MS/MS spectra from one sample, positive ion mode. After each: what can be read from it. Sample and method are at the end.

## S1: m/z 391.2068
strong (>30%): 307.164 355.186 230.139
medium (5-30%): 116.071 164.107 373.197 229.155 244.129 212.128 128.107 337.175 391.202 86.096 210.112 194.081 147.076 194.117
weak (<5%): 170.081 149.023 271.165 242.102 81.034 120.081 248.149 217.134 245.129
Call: C17H31N2O8+; most likely C17H30N2O8 as [M+H]+. No structure assigned. A better scan would help confirm this. Retention time: 103 s.
Structure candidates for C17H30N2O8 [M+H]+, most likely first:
  CC(C)CC(NCC(=O)C(O)C(O)C(O)CO)C(=O)N1CCCC1C(=O)O (in silico) (12%)
  none of these (88%)
Annotated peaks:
  86.096: C5H12N+
  116.071: C5H10NO2+
  128.107: C7H14NO+
  147.076: C5H11N2O3+
  149.023: C8H5O3+
  164.107: C10H14NO+
  170.081: C8H12NO3+
  194.081: C10H12NO3+
  194.117: C11H16NO2+
  210.112: C11H16NO3+
  212.128: C11H18NO3+
  229.155: C11H21N2O3+
  230.139: C11H20NO4+
  271.165: C13H23N2O4+
  307.164: C16H23N2O4+
  337.175: C17H25N2O5+
  355.186: C17H27N2O6+
  373.197: C17H29N2O7+

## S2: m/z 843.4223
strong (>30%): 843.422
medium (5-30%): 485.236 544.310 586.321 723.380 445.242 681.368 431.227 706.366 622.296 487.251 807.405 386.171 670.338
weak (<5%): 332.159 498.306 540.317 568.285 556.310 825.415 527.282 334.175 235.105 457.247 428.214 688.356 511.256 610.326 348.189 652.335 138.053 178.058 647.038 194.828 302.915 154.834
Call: Ion formula probably C38H60N8NaO12+. Retention time: 104 s.
Annotated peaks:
  825.415: C38H58N8NaO11+
  843.422: C38H60N8NaO12+ precursor

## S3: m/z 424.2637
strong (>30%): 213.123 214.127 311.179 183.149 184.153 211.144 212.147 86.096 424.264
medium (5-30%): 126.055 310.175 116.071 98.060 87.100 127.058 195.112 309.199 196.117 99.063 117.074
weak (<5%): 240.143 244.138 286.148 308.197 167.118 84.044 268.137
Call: C21H35N4O5+; most likely C21H34N4O5 as [M+H]+. No structure assigned. The selected precursor is its M+1 isotope peak. Retention time: 105 s.

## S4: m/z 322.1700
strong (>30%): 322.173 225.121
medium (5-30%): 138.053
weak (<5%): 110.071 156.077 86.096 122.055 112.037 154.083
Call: Ion formula probably C14H25N3NaO4+. Retention time: 105 s.
Structure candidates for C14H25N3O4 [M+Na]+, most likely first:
  Ile-Ala-Pro, CCC(C)C(N)C(=O)NC(C)C(=O)N1CCCC1C(=O)O (4%)
  Ala-Ile-Pro, CCC(C)C(NC(=O)C(C)N)C(=O)N1CCCC1C(=O)O (4%)
  Leu-Ala-Pro, CC(C)CC(N)C(=O)NC(C)C(=O)N1CCCC1C(=O)O (4%)
  Ala-Leu-Pro, CC(C)CC(NC(=O)C(C)N)C(=O)N1CCCC1C(=O)O (3%)
  none of these (85%)
Annotated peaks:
  86.096: C5H12N+
  110.071: C5H8N3+
  138.053: C5H9NNaO2+
  156.077: C6H10N3O2+
  225.121: C9H18N2NaO3+
  322.173: C14H25N3NaO4+ precursor

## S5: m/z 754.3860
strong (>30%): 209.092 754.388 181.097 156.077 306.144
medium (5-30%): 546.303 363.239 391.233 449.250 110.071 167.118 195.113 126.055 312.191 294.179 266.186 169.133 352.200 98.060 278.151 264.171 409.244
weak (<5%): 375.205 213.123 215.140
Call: C36H52N9O9+; most likely C36H51N9O9 as [M+H]+. No structure assigned. Retention time: 112 s.
Structure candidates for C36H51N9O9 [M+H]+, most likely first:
  CC(C)C(NC(=O)C1CCCN1C(=O)C1CCCN1C(=O)C1CCCN1C(=O)C1CCCN1C(=O)C1CCC(=O)N1)C(=O)NC(Cc1cnc[nH]1)C(=O)O (in silico) (22%)
  none of these (78%)
Annotated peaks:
  98.060: C5H8NO+
  110.071: C5H8N3+
  126.055: C6H8NO2+
  156.077: C6H10N3O2+
  167.118: C9H15N2O+
  169.133: C9H17N2O+
  181.097: C9H13N2O2+
  195.113: C10H15N2O2+
  209.092: C10H13N2O3+
  264.171: C14H22N3O2+
  266.186: C14H24N3O2+
  278.151: C14H20N3O3+
  754.388: C36H52N9O9+ precursor

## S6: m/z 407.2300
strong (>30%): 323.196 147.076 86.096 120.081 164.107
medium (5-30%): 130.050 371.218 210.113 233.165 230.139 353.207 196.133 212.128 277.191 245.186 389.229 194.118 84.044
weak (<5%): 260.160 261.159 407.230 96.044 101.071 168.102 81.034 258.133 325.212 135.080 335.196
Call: Tentatively Phe-Leu-Gln, CC(C)CC(NC(=O)C(N)Cc1ccccc1)C(=O)NC(CCC(N)=O)C(=O)O or a related isomer (C20H30N4O5, [M+H]+). Retention time: 112 s.
Structure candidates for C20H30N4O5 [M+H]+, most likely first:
  Phe-Leu-Gln, CC(C)CC(NC(=O)C(N)Cc1ccccc1)C(=O)NC(CCC(N)=O)C(=O)O (11%)
  none of these (89%)
Annotated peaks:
  84.044: C4H6NO+
  86.096: C5H12N+
  96.044: C5H6NO+
  120.081: C8H10N+
  130.050: C5H8NO3+
  147.076: C5H11N2O3+
  164.107: C10H14NO+
  194.118: C11H16NO2+
  196.133: C11H18NO2+
  210.113: C11H16NO3+
  212.128: C11H18NO3+
  230.139: C11H20NO4+
  233.165: C14H21N2O+
  245.186: C12H25N2O3+
  260.160: C11H22N3O4+
  261.159: C15H21N2O2+
  277.191: C16H25N2O2+
  323.196: C17H27N2O4+
  353.207: C18H29N2O5+
  407.230: C20H31N4O5+ precursor

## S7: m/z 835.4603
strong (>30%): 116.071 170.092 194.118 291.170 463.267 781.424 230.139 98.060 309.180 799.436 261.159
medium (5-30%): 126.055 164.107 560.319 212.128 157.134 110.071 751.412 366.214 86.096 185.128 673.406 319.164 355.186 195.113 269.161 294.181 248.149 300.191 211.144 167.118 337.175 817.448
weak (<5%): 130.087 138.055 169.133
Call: Losses from the precursor: C6H10O5 to 673.406. Low-mass fragments fit 116.071 C5H10NO2+, 86.096 C5H12N+. Possible markers: 86.096 (leucine or isoleucine immonium). Retention time: 114 s.

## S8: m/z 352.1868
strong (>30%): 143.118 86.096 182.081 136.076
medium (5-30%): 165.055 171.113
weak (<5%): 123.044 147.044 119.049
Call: Tentatively Gly-Ile-Tyr, CCC(C)C(NC(=O)CN)C(=O)NC(Cc1ccc(O)cc1)C(=O)O or a related isomer (C17H25N3O5, [M+H]+). Retention time: 116 s.
Structure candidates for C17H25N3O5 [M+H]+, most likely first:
  Gly-Leu-Tyr, CC(C)CC(NC(=O)CN)C(=O)NC(Cc1ccc(O)cc1)C(=O)O (20%)
  Gly-Ile-Tyr, CCC(C)C(NC(=O)CN)C(=O)NC(Cc1ccc(O)cc1)C(=O)O (12%)
  none of these (68%)
Annotated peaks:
  86.096: C5H12N+
  136.076: C8H10NO+
  143.118: C7H15N2O+
  165.055: C9H9O3+
  171.113: C8H15N2O2+
  182.081: C9H12NO3+

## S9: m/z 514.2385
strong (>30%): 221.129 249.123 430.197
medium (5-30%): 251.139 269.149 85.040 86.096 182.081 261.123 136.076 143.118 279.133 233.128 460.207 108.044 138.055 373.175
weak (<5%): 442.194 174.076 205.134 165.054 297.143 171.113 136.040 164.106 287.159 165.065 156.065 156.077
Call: Low-mass fragments fit 86.096 C5H12N+, 85.040 C3H5N2O+. Retention time: 117 s.

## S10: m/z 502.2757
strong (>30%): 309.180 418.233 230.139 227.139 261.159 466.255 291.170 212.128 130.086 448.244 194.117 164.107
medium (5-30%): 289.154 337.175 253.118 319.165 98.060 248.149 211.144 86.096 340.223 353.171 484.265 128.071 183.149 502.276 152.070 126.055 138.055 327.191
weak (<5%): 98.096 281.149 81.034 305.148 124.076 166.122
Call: Ion formula probably C23H40N3O9+. Retention time: 122 s.
Annotated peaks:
  86.096: C5H12N+
  98.060: C5H8NO+
  98.096: C6H12N+
  126.055: C6H8NO2+
  128.071: C6H10NO2+
  130.086: C6H12NO2+
  138.055: C7H8NO2+
  152.070: C8H10NO2+
  164.107: C10H14NO+
  183.149: C10H19N2O+
  194.117: C11H16NO2+
  211.144: C11H19N2O2+
  212.128: C11H18NO3+
  227.139: C11H19N2O3+
  230.139: C11H20NO4+
  248.149: C11H22NO5+
  253.118: C12H17N2O4+
  261.159: C15H21N2O2+
  291.170: C16H23N2O3+
  309.180: C16H25N2O4+
  327.191: C16H27N2O5+
  337.175: C17H25N2O5+
  340.223: C17H30N3O4+
  353.171: C17H25N2O6+
  418.233: C22H32N3O5+
  448.244: C23H34N3O6+
  466.255: C23H36N3O7+
  484.265: C23H38N3O8+
  502.276: C23H40N3O9+ precursor

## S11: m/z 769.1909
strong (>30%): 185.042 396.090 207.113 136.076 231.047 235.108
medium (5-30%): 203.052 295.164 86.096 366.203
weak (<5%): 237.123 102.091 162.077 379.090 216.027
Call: Ion formula probably C30H38N2NaO20+. Retention time: 124 s.
Annotated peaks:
  86.096: C5H12N+
  136.076: C8H10NO+
  185.042: C6H10NaO5+
  207.113: C11H15N2O2+
  235.108: C12H15N2O3+
  366.203: C21H29NNaO3+

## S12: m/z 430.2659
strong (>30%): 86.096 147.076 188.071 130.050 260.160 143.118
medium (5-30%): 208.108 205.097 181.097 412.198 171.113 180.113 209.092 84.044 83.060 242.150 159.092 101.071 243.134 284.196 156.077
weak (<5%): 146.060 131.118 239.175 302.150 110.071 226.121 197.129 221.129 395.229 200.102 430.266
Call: C19H36N5O6+; most likely C19H35N5O6 as [M+H]+. No structure assigned. A better scan would help confirm this. Retention time: 125 s.
Annotated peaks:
  83.060: C4H7N2+
  84.044: C4H6NO+
  86.096: C5H12N+
  101.071: C4H9N2O+
  130.050: C5H8NO3+
  131.118: C6H15N2O+
  143.118: C7H15N2O+
  146.060: C9H8NO+
  147.076: C5H11N2O3+
  156.077: C6H10N3O2+
  159.092: C10H11N2+
  171.113: C8H15N2O2+
  180.113: C9H14N3O+
  181.097: C9H13N2O2+
  188.071: C11H10NO2+
  205.097: C11H13N2O2+
  208.108: C10H14N3O2+
  209.092: C10H13N2O3+
  242.150: C11H20N3O3+
  243.134: C11H19N2O4+
  260.160: C11H22N3O4+
  284.196: C14H26N3O3+
  430.266: C19H36N5O6+ precursor

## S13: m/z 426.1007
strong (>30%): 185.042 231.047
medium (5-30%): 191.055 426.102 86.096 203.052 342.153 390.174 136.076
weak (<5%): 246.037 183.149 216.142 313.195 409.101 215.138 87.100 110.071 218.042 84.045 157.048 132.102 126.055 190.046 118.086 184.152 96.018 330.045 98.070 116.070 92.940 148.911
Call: C16H21NNaO11+; most likely C16H21NO11 as [M+Na]+. No structure assigned. A better scan would help confirm this. Retention time: 125 s.
Structure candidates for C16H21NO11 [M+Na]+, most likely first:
  COc1ccc2c(c1OC)OC(OC1OC(CO)C(O)C(O)C1O)C(=O)N2O (42%)
  COc1ccc2c(c1)OC(O)(C1(O)C(O)OC(CO)C(O)C1O)C(=O)N2OC (4%)
  COc1cc2c(cc1OC)N(O)C(=O)C(OC1OC(CO)C(O)C(O)C1O)O2 (in silico) (3%)
  COc1c(CO)ccc2c1OC(OC1OC(CO)C(O)C(O)C1O)C(=O)N2O (3%)
  none of these (48%)
Annotated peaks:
  86.096: C5H12N+
  136.076: C8H10NO+
  185.042: C6H10NaO5+
  191.055: C7H11O6+
  203.052: C6H12NaO6+
  231.047: C7H12NaO7+
  246.037: C10H9NNaO5+
  426.102: C16H21NNaO11+ precursor

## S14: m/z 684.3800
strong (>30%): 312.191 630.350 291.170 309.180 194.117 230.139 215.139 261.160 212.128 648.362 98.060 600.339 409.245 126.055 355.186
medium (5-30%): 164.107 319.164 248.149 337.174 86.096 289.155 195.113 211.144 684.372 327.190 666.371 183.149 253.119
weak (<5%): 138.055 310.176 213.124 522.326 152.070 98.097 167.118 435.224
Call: Losses from the precursor: 2 H2O to 648.362, 3 H2O to 630.350. Low-mass fragments fit 86.096 C5H12N+. Retention time: 126 s.

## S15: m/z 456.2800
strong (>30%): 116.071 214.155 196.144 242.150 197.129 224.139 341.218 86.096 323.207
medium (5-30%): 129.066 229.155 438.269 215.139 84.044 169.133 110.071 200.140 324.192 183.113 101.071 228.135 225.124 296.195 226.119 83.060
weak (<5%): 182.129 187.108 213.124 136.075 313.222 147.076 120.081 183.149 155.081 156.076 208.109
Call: Tentatively Gln-Leu-Val-Pro, CC(C)CC(NC(=O)C(N)CCC(N)=O)C(=O)NC(C(=O)N1CCCC1C(=O)O)C(C)C or a related isomer (C21H37N5O6, [M+H]+). Retention time: 127 s.
Structure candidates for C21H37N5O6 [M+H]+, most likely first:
  Gln-Leu-Val-Pro, CC(C)CC(NC(=O)C(N)CCC(N)=O)C(=O)NC(C(=O)N1CCCC1C(=O)O)C(C)C (26%)
  CCC(C)C(NC(=O)C(N)CCC(N)=O)C(=O)NC(C(=O)N1CCCC1C(=O)O)C(C)C (in silico) (3%)
  none of these (71%)
Annotated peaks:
  83.060: C4H7N2+
  84.044: C4H6NO+
  86.096: C5H12N+
  101.071: C4H9N2O+
  110.071: C5H8N3+
  116.071: C5H10NO2+
  129.066: C5H9N2O2+
  169.133: C9H17N2O+
  182.129: C9H16N3O+
  183.113: C9H15N2O2+
  187.108: C8H15N2O3+
  196.144: C10H18N3O+
  197.129: C10H17N2O2+
  200.140: C9H18N3O2+
  213.124: C10H17N2O3+
  214.155: C10H20N3O2+
  215.139: C10H19N2O3+
  224.139: C11H18N3O2+
  225.124: C11H17N2O3+
  226.119: C10H16N3O3+
  228.135: C10H18N3O3+
  229.155: C11H21N2O3+
  242.150: C11H20N3O3+
  296.195: C15H26N3O3+
  323.207: C16H27N4O3+
  324.192: C16H26N3O4+
  341.218: C16H29N4O4+
  438.269: C21H36N5O5+

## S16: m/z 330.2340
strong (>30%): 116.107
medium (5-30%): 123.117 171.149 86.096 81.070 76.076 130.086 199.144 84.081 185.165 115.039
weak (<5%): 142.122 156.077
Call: Low-mass fragments fit 123.117 C9H15+, 115.039 C5H7O3+, 86.096 C5H12N+, 84.081 C5H10N+, 81.070 C6H9+, 76.076 C3H10NO+. Retention time: 129 s.

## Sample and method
Species: Zea mays, Bacillus subtilis
MS platform: Q-Exactive
Preparation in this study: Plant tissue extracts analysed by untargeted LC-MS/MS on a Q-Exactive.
This injection: material: seed; time: time point T1
Title: Corn Time Laps II
Tags: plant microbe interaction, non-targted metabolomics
